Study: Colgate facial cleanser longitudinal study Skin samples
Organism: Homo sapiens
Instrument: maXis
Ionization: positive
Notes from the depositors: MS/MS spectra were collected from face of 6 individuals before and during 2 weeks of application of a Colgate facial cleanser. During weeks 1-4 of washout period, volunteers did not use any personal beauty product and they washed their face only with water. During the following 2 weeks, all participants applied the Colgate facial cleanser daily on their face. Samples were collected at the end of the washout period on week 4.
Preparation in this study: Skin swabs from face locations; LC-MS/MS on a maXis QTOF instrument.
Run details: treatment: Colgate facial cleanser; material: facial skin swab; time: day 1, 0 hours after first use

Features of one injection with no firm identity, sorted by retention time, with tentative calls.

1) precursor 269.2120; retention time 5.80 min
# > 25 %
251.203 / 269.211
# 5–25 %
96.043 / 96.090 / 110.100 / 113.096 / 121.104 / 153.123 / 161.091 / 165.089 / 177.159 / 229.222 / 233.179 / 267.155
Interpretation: Composition C16H29O3+; not identified further. This scan alone may not settle the call.

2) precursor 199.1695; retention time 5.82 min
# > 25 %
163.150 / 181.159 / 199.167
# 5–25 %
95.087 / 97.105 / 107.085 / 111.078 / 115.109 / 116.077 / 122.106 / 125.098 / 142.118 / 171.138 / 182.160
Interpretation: Candidate ion formulas, none certain: C12H23O2+ (score 0.92, explains 55%). Top candidate: [M+H]+ of C12H22O2. Assuming C12H23O2+: fragments: 181.159 C12H21O+, 171.138 C10H19O2+, 163.150 C12H19+, 125.098 C8H13O+, 95.087 C7H11+. Losses from the precursor: H2O to 181.159, 2 H2O to 163.150.

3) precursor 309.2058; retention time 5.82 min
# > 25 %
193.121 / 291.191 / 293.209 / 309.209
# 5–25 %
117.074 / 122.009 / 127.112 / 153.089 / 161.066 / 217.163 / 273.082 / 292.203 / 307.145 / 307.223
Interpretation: Best ion formula, uncertain: C18H29O4+.

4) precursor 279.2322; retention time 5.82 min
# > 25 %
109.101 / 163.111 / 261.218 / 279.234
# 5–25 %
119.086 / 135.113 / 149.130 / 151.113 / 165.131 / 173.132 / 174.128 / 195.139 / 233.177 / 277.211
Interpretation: Composition C18H31O2+; not identified further.

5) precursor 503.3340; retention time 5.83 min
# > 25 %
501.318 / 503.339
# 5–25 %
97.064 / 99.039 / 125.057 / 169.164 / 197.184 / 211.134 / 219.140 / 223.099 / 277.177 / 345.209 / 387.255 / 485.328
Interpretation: Best ion formula, uncertain: C28H48NaO6+. This scan alone may not settle the call.

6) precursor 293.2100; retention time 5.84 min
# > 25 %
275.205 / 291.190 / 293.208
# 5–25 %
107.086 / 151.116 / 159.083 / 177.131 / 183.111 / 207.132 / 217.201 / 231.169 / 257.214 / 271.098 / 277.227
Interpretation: Best ion formula, uncertain: C16H30NaO3+. Another ion of the same compound would help confirm this.

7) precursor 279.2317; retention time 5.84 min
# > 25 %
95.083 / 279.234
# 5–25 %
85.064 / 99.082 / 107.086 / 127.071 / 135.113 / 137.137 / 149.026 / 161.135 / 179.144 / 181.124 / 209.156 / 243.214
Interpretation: Best ion formula, uncertain: C18H31O2+.

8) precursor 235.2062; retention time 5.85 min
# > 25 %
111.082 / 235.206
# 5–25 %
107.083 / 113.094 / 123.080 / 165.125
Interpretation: Ion C16H27O+, likely [M+H]+ of C16H26O; structure open.
Peak assignments: 111.082: C7H11O+ (loss of C9H16); 123.080: C8H11O+ (loss of C8H16); 235.206: precursor
Chance of each structure for C16H26O [M+H]+: 37% 1,7,7,9,9-pentamethyl-4-methylidenespiro[4.5]decan-3-one, C=C1C(=O)CC(C)C12CC(C)(C)CC(C)(C)C2; 4% 2-(3-cyclohexylpropyl)-3-methylcyclohex-2-en-1-one, CC1=C(CCCC2CCCCC2)C(=O)CCC1; 3% C=C(C)CCCC1=C(C(C)C)CCC(C)C1=O (in silico); 3% CC(C)=C1CC=C(CCC(C)C)C(C)CC1=O (in silico); 53% something else

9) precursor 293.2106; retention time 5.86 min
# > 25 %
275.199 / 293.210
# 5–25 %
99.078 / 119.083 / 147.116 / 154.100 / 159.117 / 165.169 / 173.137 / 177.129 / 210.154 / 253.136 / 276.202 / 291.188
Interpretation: Ion C18H29O3+, likely [M+H]+ of C18H28O3; structure open.

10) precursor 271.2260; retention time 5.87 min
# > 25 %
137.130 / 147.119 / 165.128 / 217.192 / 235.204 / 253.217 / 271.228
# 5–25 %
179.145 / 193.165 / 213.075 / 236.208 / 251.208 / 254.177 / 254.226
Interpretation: Composition C16H31O3+; not identified further. Some main peaks are unassigned, so the spectrum may be mixed.

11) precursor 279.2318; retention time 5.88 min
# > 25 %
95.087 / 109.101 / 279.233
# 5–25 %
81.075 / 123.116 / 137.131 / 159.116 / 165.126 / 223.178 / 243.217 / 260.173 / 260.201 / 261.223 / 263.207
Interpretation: Composition C18H31O2+; not identified further.

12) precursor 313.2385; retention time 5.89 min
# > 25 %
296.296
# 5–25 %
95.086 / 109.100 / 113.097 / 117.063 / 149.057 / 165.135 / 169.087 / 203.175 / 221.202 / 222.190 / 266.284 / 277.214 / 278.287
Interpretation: Composition C18H33O4+; not identified further. This scan alone may not settle the call. Some main peaks are unassigned, so the spectrum may be mixed.

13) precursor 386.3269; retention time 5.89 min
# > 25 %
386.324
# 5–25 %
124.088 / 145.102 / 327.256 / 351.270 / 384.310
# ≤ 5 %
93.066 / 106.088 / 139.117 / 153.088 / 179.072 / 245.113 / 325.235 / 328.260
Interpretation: Candidate ion formulas, none certain: C22H44NO4+ (score 0.40, explains 40%). Losses from the precursor: C3H9N to 327.256. Low-mass fragments fit 145.102 C11H13+, 106.088 C4H12NO2+.

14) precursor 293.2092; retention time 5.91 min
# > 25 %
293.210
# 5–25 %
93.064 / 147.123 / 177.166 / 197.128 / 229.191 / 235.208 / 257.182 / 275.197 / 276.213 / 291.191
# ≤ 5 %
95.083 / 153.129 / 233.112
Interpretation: Best ion formula, uncertain: C18H29O3+. This scan alone may not settle the call.

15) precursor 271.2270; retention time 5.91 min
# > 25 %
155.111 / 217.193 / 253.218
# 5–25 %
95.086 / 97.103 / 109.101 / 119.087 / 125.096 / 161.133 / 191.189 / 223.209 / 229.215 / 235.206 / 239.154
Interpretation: Best ion formula, uncertain: C16H31O3+.

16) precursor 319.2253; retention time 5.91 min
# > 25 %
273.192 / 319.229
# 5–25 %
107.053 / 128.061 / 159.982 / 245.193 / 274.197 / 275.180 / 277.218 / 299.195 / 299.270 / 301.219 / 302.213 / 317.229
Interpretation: Ion C20H31O3+, likely [M+H]+ of C20H30O3; structure open.

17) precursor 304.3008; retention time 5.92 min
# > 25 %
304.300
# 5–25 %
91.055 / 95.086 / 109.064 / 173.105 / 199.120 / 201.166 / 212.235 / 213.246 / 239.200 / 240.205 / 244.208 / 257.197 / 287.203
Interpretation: Composition C21H38N+; not identified further. This scan alone may not settle the call.

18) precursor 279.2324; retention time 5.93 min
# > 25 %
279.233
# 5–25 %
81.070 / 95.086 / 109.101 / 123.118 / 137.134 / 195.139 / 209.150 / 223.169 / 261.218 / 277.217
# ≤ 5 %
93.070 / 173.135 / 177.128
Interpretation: Composition C18H31O2+; not identified further. Class: Fatty Acyls.
Peak assignments: 81.070: C6H9+ (loss of C12H22O2); 93.070: C7H9+ (loss of C11H22O2); 95.086: C7H11+ (loss of C11H20O2); 109.101: C8H13+ (loss of C10H18O2); 123.118: C9H15+ (loss of C9H16O2); 137.134: C10H17+ (loss of C8H14O2); 177.128: C12H17O+ (loss of C6H14O); 195.139: C12H19O2+ (loss of C6H12); 223.169: C14H23O2+ (loss of C4H8); 279.233: precursor

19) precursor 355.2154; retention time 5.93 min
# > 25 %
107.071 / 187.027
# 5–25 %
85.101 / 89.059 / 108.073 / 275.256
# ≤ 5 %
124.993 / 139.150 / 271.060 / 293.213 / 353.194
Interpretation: Ion C16H35O6S+, likely [M+H]+ of C16H34O6S; structure open. Another ion of the same compound would help confirm this.
Peak assignments: 85.101: C6H13+; 89.059: C4H9O2+; 107.071: C4H11O3+; 187.027: C4H11O6S+ (loss of C12H24)

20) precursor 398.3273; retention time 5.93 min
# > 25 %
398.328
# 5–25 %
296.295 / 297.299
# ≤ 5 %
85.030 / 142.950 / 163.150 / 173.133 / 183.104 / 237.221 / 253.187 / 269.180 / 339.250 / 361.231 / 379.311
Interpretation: Best ion formula, uncertain: C23H44NO4+. This scan alone may not settle the call.
Peak assignments: 85.030: C4H5O2+; 163.150: C12H19+; 173.133: C13H17+; 237.221: C16H29O+ (loss of C7H15NO3); 296.295: C19H38NO+ (loss of C4H6O3); 398.328: precursor

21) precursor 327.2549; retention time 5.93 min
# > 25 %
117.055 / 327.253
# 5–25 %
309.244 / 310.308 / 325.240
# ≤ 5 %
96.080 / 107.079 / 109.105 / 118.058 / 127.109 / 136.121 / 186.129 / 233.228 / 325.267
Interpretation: Best ion formula, uncertain: C19H35O4+. This scan alone may not settle the call.
Peak assignments: 117.055: C5H9O3+; 233.228: C17H29+ (loss of C2H6O4); 309.244: C19H33O3+ (loss of H2O); 327.253: precursor

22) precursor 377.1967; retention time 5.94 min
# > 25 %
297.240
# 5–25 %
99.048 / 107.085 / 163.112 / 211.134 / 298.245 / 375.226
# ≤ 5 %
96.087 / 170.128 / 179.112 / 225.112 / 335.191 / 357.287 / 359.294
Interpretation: Ion C16H34NaO6S+, likely [M+Na]+ of C16H34O6S; structure open. This scan alone may not settle the call.
Peak assignments: 163.112: C11H15O+; 179.112: C8H19O2S+ (loss of C8H15NaO4); 297.240: C16H34NaO3+ (loss of SO3); 335.191: C16H31O5S+ (loss of H3NaO)
Chance of each structure for C16H34O6S [M+Na]+: 33% 2-(2-dodecoxyethoxy)ethyl hydrogen sulfate, CCCCCCCCCCCCOCCOCCOS(=O)(=O)O; 67% something else

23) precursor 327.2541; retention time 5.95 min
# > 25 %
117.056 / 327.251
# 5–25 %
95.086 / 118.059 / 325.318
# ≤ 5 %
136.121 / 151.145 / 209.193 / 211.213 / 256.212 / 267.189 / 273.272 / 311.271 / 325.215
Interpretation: Candidate ion formulas, none certain: C19H35O4+ (score 0.26, explains 27%). Low-mass fragments fit 117.056 C5H9O3+, 95.086 C7H11+.

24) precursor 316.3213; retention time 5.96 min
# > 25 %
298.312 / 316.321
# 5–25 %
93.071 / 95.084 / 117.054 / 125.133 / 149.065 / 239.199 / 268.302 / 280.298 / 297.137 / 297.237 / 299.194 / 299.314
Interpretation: Best ion formula, uncertain: C19H42NO2+.

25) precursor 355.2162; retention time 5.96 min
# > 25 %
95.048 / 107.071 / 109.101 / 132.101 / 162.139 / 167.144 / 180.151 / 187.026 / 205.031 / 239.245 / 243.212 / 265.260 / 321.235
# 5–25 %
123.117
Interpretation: Best ion formula, uncertain: C16H35O6S+. This scan alone may not settle the call.

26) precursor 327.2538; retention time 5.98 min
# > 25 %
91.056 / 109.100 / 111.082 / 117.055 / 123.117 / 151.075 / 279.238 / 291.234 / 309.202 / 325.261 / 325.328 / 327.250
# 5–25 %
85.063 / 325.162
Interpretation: Losses from the precursor: 2 H2O to 291.234. Low-mass fragments fit 123.117 C9H15+, 117.055 C5H9O3+, 91.056 C7H7+. Often a marker: 91.056 (benzyl or tropylium); isomers are possible.

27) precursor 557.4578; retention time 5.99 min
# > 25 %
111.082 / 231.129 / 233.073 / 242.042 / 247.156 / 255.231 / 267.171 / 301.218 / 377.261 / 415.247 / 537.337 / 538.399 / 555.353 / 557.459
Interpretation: Composition C36H61O4+; not identified further. This scan alone may not settle the call. Some main peaks are unassigned, so the spectrum may be mixed.

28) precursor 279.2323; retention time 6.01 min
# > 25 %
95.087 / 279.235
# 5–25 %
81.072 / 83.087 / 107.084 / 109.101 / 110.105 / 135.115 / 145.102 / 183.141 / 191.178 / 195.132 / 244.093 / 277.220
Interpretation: Composition C18H31O2+; not identified further.

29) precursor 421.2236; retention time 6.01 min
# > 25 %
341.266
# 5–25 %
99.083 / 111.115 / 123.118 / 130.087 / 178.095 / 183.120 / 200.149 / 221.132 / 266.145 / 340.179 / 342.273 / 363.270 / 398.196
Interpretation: Tentatively 2-[2-(2-dodecoxyethoxy)ethoxy]ethyl hydrogen sulfate, CCCCCCCCCCCCOCCOCCOCCOS(=O)(=O)O or a related isomer (C18H38O7S, [M+Na]+). This scan alone may not settle the call.
Peak assignments: 123.118: C9H15+; 183.120: C11H19S+; 341.266: C18H38NaO4+ (loss of SO3)
Chance of each structure for C18H38O7S [M+Na]+: 68% 2-[2-(2-dodecoxyethoxy)ethoxy]ethyl hydrogen sulfate, CCCCCCCCCCCCOCCOCCOCCOS(=O)(=O)O; 32% something else
